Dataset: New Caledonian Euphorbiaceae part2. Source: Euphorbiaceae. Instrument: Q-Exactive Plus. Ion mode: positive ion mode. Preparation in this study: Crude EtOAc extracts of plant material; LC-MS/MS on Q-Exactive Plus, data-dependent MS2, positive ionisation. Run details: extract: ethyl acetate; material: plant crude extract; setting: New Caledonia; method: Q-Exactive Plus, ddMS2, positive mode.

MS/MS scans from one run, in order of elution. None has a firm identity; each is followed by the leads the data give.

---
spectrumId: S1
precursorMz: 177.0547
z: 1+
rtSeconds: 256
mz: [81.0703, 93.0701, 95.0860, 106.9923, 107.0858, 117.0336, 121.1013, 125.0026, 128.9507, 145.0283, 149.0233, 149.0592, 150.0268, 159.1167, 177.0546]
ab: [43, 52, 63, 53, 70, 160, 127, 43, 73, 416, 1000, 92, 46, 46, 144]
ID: No formula scored well. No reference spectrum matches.

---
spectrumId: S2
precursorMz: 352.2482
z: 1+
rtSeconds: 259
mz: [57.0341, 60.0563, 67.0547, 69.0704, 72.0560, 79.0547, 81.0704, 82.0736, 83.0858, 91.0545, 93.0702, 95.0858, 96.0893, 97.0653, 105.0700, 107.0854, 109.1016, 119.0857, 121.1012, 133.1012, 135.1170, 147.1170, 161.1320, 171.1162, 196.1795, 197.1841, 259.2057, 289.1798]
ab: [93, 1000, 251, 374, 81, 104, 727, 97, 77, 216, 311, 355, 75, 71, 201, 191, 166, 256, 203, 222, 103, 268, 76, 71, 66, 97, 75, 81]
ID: Low-mass fragments fit 147.1170 C11H15+, 135.1170 C10H15+, 133.1012 C10H13+, 121.1012 C9H13+, 119.0857 C9H11+, 109.1016 C8H13+, 107.0854 C8H11+, 105.0700 C8H9+, 97.0653 C6H9O+, 95.0858 C7H11+, 93.0702 C7H9+, 91.0545 C7H7+, 83.0858 C6H11+, 81.0704 C6H9+, 79.0547 C6H7+, 72.0560 C2H6N3+, 69.0704 C5H9+, 67.0547 C5H7+, 57.0341 C3H5O+. Often a marker: 91.0545 (benzyl or tropylium); isomers are possible. No formula scored well. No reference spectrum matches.

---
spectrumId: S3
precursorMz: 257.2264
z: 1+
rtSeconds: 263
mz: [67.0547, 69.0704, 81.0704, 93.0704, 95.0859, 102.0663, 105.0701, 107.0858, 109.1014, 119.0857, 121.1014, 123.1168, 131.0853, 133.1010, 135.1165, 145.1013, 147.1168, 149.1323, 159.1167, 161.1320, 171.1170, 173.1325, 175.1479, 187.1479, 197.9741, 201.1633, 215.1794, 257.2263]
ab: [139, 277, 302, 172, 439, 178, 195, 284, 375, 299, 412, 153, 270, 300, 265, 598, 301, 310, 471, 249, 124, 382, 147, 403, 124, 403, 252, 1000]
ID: Low-mass fragments fit 173.1325 C13H17+, 171.1170 C13H15+, 159.1167 C12H15+, 149.1323 C11H17+, 147.1168 C11H15+, 145.1013 C11H13+, 135.1165 C10H15+, 133.1010 C10H13+, 131.0853 C10H11+, 123.1168 C9H15+, 121.1014 C9H13+, 119.0857 C9H11+, 109.1014 C8H13+, 107.0858 C8H11+, 105.0701 C8H9+, 95.0859 C7H11+, 93.0704 C7H9+, 81.0704 C6H9+, 69.0704 C5H9+, 67.0547 C5H7+. No formula scored well. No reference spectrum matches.

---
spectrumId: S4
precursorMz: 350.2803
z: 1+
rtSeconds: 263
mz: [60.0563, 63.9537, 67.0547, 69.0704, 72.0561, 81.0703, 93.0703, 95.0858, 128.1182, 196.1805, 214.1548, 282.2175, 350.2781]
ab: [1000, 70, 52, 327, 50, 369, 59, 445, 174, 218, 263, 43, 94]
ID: Low-mass fragments fit 128.1182 C6H14N3+, 95.0858 C7H11+, 93.0703 C7H9+, 81.0703 C6H9+, 69.0704 C5H9+, 67.0547 C5H7+. No formula scored well. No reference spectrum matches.

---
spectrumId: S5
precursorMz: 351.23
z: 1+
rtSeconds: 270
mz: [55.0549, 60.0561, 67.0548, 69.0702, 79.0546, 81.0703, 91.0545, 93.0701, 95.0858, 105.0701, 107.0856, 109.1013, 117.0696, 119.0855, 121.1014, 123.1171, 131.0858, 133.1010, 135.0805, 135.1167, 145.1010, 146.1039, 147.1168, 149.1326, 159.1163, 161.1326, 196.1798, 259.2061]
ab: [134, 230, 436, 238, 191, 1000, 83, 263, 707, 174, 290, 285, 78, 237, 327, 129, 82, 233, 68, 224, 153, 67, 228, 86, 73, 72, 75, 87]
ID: Low-mass fragments fit 161.1326 C12H17+, 149.1326 C11H17+, 147.1168 C11H15+, 145.1010 C11H13+, 135.1167 C10H15+, 135.0805 C9H11O+, 133.1010 C10H13+, 131.0858 C10H11+, 123.1171 C9H15+, 121.1014 C9H13+, 119.0855 C9H11+, 117.0696 C9H9+, 109.1013 C8H13+, 107.0856 C8H11+, 105.0701 C8H9+, 95.0858 C7H11+, 93.0701 C7H9+, 91.0545 C7H7+, 81.0703 C6H9+, 79.0546 C6H7+, 69.0702 C5H9+, 67.0548 C5H7+, 55.0549 C4H7+. No formula scored well. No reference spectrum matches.

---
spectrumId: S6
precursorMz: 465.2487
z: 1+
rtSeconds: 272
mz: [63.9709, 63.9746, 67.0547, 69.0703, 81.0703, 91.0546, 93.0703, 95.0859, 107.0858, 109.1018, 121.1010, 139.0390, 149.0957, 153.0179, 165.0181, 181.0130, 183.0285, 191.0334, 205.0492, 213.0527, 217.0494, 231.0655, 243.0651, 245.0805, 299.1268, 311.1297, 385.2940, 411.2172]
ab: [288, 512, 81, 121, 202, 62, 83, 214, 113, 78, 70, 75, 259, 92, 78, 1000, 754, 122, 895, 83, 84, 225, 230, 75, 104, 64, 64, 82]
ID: Low-mass fragments fit 139.0390 C7H7O3+, 121.1010 C9H13+, 109.1018 C8H13+, 107.0858 C8H11+, 95.0859 C7H11+, 93.0703 C7H9+, 91.0546 C7H7+, 81.0703 C6H9+, 69.0703 C5H9+, 67.0547 C5H7+. No formula scored well. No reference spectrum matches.

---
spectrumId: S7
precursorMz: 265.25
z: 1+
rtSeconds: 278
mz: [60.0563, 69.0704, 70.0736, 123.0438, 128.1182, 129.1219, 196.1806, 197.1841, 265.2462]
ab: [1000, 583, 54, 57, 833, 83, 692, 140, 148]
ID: No formula scored well. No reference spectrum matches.

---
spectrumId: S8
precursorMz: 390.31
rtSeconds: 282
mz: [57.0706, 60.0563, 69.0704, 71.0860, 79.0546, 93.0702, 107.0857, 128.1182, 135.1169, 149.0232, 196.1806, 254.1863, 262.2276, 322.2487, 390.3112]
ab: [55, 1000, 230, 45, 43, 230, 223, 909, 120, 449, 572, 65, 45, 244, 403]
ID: Low-mass fragments fit 135.1169 C10H15+, 128.1182 C6H14N3+, 107.0857 C8H11+, 93.0702 C7H9+, 69.0704 C5H9+, 57.0706 C4H9+. No formula scored well. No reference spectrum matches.

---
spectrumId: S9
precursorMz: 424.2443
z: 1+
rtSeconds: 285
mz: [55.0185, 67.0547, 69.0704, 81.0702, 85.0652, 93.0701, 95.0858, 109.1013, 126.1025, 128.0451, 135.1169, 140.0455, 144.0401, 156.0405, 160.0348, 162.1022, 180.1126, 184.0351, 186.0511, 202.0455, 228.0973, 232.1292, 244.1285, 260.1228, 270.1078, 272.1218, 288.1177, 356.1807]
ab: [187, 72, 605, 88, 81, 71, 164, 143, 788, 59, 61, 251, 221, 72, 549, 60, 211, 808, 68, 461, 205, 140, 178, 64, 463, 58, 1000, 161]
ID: Low-mass fragments fit 140.0455 C5H6N3O2+, 135.1169 C10H15+, 126.1025 C6H12N3+, 109.1013 C8H13+, 95.0858 C7H11+, 93.0701 C7H9+, 85.0652 C5H9O+, 81.0702 C6H9+, 69.0704 C5H9+, 67.0547 C5H7+, 55.0185 C3H3O+. No formula scored well. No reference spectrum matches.

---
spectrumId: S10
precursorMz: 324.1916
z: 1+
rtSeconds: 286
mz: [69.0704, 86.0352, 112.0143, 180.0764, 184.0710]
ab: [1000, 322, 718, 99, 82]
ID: Low-mass fragments fit 69.0704 C5H9+. No formula scored well. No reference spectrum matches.

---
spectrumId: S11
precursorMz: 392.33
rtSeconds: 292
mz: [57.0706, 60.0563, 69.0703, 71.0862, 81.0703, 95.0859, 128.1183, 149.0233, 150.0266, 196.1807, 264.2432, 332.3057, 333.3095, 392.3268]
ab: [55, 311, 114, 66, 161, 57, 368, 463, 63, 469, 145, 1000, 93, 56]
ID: Low-mass fragments fit 128.1183 C6H14N3+, 95.0859 C7H11+, 81.0703 C6H9+, 71.0862 C5H11+, 69.0703 C5H9+, 57.0706 C4H9+. No formula scored well. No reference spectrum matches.

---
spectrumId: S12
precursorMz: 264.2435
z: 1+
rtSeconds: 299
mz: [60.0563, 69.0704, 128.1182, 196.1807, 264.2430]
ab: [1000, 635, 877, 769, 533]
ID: Low-mass fragments fit 128.1182 C6H14N3+, 69.0704 C5H9+. No formula scored well. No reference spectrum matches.

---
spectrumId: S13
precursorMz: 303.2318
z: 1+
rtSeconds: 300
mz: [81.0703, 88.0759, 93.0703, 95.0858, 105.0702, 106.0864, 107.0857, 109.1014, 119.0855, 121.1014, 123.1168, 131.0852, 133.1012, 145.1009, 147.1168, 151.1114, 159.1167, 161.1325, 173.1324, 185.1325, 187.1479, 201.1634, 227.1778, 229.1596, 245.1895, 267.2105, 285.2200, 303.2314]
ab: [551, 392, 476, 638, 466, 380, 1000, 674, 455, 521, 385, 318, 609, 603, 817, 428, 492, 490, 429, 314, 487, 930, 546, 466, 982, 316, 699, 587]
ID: Low-mass fragments fit 173.1324 C13H17+, 161.1325 C12H17+, 159.1167 C12H15+, 147.1168 C11H15+, 145.1009 C11H13+, 133.1012 C10H13+, 131.0852 C10H11+, 123.1168 C9H15+, 121.1014 C9H13+, 119.0855 C9H11+, 109.1014 C8H13+, 107.0857 C8H11+, 105.0702 C8H9+, 95.0858 C7H11+, 93.0703 C7H9+, 88.0759 C4H10NO+, 81.0703 C6H9+. No formula scored well. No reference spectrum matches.

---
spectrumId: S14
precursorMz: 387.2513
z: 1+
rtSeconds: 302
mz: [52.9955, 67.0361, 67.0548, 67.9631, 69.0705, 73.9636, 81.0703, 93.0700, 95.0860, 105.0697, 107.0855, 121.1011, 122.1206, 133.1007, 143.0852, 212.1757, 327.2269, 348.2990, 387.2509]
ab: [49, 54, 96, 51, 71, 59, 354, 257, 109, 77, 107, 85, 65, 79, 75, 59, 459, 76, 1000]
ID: Low-mass fragments fit 143.0852 C11H11+, 121.1011 C9H13+, 107.0855 C8H11+, 105.0697 C8H9+, 95.0860 C7H11+, 93.0700 C7H9+, 81.0703 C6H9+, 69.0705 C5H9+, 67.0548 C5H7+. No formula scored well. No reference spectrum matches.

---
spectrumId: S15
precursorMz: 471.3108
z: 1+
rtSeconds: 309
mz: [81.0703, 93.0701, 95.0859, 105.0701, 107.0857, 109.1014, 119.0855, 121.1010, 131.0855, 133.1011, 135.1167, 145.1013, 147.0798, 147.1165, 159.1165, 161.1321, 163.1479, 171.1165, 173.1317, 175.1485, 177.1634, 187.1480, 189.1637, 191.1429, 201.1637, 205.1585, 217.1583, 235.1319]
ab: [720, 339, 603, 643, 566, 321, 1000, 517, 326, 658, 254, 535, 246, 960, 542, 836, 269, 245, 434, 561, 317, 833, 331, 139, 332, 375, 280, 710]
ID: Low-mass fragments fit 171.1165 C13H15+, 163.1479 C12H19+, 159.1165 C12H15+, 147.1165 C11H15+, 145.1013 C11H13+, 135.1167 C10H15+, 133.1011 C10H13+, 131.0855 C10H11+, 121.1010 C9H13+, 119.0855 C9H11+, 109.1014 C8H13+, 107.0857 C8H11+, 105.0701 C8H9+, 95.0859 C7H11+, 93.0701 C7H9+, 81.0703 C6H9+. No formula scored well. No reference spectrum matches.

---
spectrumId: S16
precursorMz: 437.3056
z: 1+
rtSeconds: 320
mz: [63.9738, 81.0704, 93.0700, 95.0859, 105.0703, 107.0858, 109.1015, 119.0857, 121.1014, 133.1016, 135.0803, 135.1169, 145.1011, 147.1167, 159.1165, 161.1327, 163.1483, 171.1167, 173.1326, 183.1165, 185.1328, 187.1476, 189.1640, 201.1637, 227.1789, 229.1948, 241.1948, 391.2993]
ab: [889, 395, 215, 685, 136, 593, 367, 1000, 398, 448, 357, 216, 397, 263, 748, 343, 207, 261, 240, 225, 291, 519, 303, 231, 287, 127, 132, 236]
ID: Low-mass fragments fit 173.1326 C13H17+, 171.1167 C13H15+, 163.1483 C12H19+, 161.1327 C12H17+, 147.1167 C11H15+, 145.1011 C11H13+, 135.1169 C10H15+, 135.0803 C9H11O+, 133.1016 C10H13+, 121.1014 C9H13+, 119.0857 C9H11+, 109.1015 C8H13+, 107.0858 C8H11+, 105.0703 C8H9+, 95.0859 C7H11+, 93.0700 C7H9+, 81.0704 C6H9+. No formula scored well. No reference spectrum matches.

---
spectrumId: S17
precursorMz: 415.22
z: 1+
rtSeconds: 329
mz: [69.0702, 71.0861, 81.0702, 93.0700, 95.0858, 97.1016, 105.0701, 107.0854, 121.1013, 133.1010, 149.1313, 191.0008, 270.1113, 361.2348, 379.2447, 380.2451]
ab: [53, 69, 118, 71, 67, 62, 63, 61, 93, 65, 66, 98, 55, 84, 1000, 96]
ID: Low-mass fragments fit 133.1010 C10H13+, 121.1013 C9H13+, 107.0854 C8H11+, 105.0701 C8H9+, 97.1016 C7H13+, 95.0858 C7H11+, 93.0700 C7H9+, 81.0702 C6H9+, 71.0861 C5H11+, 69.0702 C5H9+. No formula scored well. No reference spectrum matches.

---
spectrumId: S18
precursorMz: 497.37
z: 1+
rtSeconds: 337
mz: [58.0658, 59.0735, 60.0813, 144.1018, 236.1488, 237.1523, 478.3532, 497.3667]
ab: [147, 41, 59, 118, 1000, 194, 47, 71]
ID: Low-mass fragments fit 144.1018 C7H14NO2+, 60.0813 C3H10N+, 58.0658 C3H8N+. No formula scored well. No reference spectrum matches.

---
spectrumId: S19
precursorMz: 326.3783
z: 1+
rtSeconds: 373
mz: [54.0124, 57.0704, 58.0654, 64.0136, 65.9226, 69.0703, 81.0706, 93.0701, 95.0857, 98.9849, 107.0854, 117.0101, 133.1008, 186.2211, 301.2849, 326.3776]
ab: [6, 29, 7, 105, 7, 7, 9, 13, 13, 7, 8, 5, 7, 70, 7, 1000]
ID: Low-mass fragments fit 107.0854 C8H11+, 95.0857 C7H11+, 93.0701 C7H9+, 81.0706 C6H9+, 69.0703 C5H9+, 58.0654 C3H8N+, 57.0704 C4H9+. No formula scored well. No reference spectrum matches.
